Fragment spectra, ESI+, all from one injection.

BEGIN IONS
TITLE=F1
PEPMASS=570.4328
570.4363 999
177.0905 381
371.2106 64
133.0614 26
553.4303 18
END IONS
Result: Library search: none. Tentative formulas, best first: C30H61NNaO7+ (score 0.10, explains 63%). RT 244 s.

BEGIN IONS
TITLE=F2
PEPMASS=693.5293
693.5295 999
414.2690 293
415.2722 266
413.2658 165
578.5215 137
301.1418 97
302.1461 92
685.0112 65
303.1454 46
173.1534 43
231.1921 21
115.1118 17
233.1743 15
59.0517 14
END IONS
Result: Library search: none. Formula: undetermined. Small ions: 173.1534 C10H21O2+, 115.1118 C7H15O+. RT 260 s.

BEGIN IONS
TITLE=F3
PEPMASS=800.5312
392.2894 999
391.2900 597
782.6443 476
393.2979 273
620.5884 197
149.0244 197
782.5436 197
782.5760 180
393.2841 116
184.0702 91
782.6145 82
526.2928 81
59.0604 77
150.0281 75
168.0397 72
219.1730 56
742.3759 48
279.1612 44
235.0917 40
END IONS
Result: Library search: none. Formula: undetermined. Small ions: 168.0397 C6H6N3O3+, 59.0604 C2H7N2+. RT 270 s.

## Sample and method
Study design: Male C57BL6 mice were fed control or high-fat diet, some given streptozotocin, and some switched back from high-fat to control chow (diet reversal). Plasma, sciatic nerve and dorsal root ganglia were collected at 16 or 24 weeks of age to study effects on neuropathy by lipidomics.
Run type: pooled QC
Project: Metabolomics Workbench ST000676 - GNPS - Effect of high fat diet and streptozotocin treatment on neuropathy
